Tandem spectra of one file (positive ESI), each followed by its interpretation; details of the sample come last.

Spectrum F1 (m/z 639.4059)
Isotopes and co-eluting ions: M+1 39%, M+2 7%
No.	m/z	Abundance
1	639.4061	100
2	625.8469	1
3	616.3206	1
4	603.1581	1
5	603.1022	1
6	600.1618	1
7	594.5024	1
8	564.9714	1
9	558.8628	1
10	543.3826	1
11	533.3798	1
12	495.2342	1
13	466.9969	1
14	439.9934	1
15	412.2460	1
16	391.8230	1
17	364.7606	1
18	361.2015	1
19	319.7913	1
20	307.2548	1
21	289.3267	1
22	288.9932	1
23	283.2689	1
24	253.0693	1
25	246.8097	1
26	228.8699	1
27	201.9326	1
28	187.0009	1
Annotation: Ion formula probably C35H59O10+. A better scan would help confirm this. Observed at 9.2 min. Collision energy 15.

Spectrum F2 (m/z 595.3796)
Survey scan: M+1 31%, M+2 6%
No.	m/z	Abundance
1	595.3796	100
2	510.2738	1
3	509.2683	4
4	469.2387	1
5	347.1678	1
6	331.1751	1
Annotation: Ion formula probably C31H56NaO9+. This ion alone may not settle the call. Observed at 9.1 min. Collision energy 15.
Peak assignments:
- 469.2387 = C22H38NaO9+ loss of C9H18
- 509.2683 = C25H42NaO9+ loss of C6H14
- 595.3796 = C31H56NaO9+ (precursor)

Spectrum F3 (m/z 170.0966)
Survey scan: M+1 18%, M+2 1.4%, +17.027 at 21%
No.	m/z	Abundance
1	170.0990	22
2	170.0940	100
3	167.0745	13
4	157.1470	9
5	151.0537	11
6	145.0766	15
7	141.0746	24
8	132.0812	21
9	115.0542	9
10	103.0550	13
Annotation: Ion formula probably C12H12N+. Observed at 9.4 min. Collision energy 15.

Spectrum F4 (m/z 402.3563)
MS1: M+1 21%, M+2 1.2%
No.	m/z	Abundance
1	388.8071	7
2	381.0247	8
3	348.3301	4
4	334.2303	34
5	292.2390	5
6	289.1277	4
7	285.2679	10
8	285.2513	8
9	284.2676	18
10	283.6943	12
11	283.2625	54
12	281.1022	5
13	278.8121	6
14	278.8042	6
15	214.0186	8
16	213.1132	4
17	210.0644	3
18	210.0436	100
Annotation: Ion formula probably C23H48NO4+. A better scan would help confirm this. Some main peaks are unassigned, so the spectrum may be mixed. Observed at 8.5 min. Collision energy 15.

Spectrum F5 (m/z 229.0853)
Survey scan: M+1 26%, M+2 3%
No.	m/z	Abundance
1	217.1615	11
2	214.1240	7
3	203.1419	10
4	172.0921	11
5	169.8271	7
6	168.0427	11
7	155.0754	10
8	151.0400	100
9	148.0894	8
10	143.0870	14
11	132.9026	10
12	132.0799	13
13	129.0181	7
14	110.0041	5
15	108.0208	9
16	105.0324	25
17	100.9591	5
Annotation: Ion C14H13O3+, likely [M+H]+ of C14H12O3; structure open. Observed at 8.2 min. Collision energy 15.
Possible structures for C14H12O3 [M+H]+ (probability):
- 0.12 Salicylic acid p-tolyl ester, Cc1ccc(OC(=O)c2ccccc2O)cc1
- 0.09 oxybenzone, COc1ccc(C(=O)c2ccccc2)c(O)c1
- 0.79 none of these
Peak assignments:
- 105.0324 = C7H5O+ loss of C7H8O2
- 143.0870 = C11H11+ loss of C3H2O3
- 151.0400 = C8H7O3+ loss of C6H6

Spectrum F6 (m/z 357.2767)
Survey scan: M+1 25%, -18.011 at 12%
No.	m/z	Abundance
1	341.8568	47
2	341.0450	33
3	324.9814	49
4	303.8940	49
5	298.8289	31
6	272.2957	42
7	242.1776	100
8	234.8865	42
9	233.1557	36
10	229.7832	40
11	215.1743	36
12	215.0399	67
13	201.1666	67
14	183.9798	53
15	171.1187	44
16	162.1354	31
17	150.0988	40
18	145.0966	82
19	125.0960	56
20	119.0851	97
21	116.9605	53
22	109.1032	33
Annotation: Composition C24H37O2+; not identified further. A better scan would help confirm this. Some main peaks are unassigned, so the spectrum may be mixed. Observed at 8.2 min. Collision energy 15.

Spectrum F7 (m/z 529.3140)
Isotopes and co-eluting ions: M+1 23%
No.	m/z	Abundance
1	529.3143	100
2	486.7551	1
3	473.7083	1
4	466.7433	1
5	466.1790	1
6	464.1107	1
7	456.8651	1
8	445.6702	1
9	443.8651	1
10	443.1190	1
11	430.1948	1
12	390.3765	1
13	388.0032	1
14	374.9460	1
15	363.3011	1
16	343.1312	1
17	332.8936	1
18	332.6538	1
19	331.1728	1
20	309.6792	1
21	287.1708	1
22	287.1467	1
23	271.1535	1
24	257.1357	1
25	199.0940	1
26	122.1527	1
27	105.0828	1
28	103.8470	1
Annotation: Ion formula probably C29H46NaO7+. This ion alone may not settle the call. Observed at 9.0 min. Collision energy 15.

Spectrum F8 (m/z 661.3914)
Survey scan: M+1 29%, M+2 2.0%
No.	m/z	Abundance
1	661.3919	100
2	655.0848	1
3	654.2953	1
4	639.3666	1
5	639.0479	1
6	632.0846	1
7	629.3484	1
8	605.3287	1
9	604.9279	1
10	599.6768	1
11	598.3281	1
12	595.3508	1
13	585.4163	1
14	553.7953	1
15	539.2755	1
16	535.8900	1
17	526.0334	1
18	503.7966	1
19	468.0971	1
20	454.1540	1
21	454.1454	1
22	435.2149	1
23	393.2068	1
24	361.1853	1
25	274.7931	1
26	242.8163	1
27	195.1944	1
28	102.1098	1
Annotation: Reads as multiply charged ion. This ion alone may not settle the call. Observed at 8.9 min. Collision energy 15.

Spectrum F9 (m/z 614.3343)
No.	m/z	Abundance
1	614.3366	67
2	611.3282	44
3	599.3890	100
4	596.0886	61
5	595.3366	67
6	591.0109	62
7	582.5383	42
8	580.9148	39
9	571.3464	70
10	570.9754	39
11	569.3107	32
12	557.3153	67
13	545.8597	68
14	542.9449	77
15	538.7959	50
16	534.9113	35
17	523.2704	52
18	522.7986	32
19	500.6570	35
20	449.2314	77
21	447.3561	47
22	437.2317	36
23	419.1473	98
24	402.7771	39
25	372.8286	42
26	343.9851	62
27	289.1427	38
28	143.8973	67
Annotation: Mass differences fit CH3NO to 569.3107, C3H9NO2 to 523.2704. The spectrum may be mixed. Observed at 8.7 min. Collision energy 15.

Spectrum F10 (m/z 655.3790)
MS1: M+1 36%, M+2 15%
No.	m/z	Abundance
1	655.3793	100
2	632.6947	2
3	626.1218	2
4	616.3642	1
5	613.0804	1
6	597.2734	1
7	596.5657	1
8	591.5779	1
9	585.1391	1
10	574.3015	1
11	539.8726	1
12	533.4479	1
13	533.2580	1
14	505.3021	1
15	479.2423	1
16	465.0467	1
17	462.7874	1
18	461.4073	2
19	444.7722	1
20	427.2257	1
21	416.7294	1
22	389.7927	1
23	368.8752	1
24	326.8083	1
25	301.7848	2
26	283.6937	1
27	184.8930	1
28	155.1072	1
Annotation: Ion formula probably C33H60KO10+. This ion alone may not settle the call. Observed at 9.2 min. Collision energy 15.

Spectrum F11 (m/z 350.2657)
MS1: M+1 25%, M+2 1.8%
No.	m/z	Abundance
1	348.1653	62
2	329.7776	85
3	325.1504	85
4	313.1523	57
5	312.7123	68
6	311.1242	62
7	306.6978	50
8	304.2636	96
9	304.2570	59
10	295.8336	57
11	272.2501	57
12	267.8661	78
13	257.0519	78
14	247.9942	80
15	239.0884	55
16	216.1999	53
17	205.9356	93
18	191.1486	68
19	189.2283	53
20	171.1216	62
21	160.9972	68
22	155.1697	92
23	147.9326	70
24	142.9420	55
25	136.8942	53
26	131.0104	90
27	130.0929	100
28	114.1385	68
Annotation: Ion formula probably C19H37NNaO3+. This ion alone may not settle the call. Some main peaks are unassigned, so the spectrum may be mixed. Observed at 9.3 min. Collision energy 15.

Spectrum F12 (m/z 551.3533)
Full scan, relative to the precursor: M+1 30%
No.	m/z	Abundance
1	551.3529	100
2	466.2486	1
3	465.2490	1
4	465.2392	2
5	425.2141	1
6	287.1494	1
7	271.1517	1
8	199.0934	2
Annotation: Ion C29H52NaO8+, likely [M+Na]+ of C29H52O8; structure open. Class: Benzene and substituted derivatives. A better scan would help confirm this. Observed at 9.1 min. Collision energy 15.
Possible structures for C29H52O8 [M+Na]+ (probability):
- 0.43 CCCCCCC(C)(C)c1ccc(OCCOCCOCCOCCOCCOCCOCCO)cc1
- 0.03 CCC(C)(C)CC(C)(C)c1ccc(OCCOCCOCCOCCOCCOCCOCCO)cc1 (in silico)
- 0.54 none of these
Peak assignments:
- 199.0934 = C8H16NaO4+
- 271.1517 = C12H24NaO5+
- 287.1494 = C14H23O6+
- 425.2141 = C20H34NaO8+ loss of C9H18
- 465.2490 = C23H38NaO8+ loss of C6H14
- 551.3529 = C29H52NaO8+ (precursor)

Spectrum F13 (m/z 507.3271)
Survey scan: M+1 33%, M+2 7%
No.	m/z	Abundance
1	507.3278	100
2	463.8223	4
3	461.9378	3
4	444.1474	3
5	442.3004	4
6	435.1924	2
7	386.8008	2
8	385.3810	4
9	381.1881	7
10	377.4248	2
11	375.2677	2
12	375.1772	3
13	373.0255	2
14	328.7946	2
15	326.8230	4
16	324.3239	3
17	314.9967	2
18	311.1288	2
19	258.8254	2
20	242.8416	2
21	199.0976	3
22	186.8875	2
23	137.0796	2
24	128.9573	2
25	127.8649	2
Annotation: Ion formula probably C29H47O7+. A better scan would help confirm this. Observed at 9.2 min. Collision energy 15.

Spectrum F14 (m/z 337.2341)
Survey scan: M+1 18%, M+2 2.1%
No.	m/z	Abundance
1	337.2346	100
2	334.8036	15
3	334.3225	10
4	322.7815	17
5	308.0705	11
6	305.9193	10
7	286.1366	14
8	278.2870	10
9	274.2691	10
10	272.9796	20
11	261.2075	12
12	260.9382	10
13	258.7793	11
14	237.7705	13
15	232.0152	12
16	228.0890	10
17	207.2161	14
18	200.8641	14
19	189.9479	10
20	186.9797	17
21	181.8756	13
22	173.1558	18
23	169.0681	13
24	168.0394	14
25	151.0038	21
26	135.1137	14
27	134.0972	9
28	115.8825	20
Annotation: Ion formula probably C18H34NaO4+. This ion alone may not settle the call. Some main peaks are unassigned, so the spectrum may be mixed. Observed at 9.7 min. Collision energy 15.

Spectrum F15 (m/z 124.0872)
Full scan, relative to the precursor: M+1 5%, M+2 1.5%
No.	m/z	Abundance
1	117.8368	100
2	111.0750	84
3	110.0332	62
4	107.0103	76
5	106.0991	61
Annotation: Composition C6H10N3+; not identified further. A better scan would help confirm this. Some main peaks are unassigned, so the spectrum may be mixed. Observed at 9.5 min. Collision energy 15.

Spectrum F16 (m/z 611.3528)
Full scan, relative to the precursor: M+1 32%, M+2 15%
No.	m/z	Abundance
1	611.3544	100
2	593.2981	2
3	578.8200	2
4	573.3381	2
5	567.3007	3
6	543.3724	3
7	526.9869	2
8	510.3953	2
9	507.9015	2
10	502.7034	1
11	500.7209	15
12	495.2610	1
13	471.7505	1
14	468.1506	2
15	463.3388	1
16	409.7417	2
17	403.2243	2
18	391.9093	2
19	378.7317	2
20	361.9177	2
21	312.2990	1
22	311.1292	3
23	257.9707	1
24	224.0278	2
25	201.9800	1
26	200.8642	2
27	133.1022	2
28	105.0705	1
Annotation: Ion formula probably C31H56KO9+. This ion alone may not settle the call. Observed at 9.2 min. Collision energy 15.

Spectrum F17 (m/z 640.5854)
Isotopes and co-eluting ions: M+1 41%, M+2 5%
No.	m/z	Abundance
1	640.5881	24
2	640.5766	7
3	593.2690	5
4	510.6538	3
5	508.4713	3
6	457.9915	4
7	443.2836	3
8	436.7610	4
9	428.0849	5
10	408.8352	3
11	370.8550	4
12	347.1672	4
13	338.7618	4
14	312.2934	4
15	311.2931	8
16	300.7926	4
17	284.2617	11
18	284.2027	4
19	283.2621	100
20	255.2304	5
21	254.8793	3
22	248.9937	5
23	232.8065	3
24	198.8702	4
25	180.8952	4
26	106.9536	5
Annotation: Ion formula probably C39H78NO5+. Observed at 9.6 min. Collision energy 15.
Peak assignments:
- 255.2304 = C16H31O2+
- 283.2621 = C18H35O2+
- 311.2931 = C20H39O2+
- 640.5881 = C39H78NO5+ (precursor)

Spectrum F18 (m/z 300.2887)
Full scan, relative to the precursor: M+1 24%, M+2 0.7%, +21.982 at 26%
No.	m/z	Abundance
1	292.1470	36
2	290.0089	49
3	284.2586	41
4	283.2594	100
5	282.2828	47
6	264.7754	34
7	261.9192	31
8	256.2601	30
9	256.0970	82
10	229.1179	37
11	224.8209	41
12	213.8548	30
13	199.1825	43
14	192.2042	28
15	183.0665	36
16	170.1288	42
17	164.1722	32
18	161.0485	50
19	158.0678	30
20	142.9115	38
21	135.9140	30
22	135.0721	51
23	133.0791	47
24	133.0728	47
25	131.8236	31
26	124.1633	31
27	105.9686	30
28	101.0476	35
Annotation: Ion formula probably C18H38NO2+. Some main peaks are unassigned, so the spectrum may be mixed. Observed at 9.5 min. Collision energy 15.

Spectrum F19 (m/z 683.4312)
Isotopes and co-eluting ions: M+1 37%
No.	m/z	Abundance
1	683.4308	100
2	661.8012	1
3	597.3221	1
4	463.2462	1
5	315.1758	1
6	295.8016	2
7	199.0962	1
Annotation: Ion formula probably C37H63O11+. A better scan would help confirm this. Observed at 9.1 min. Collision energy 15.

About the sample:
Instrument: Waters SYNAPT G2-S
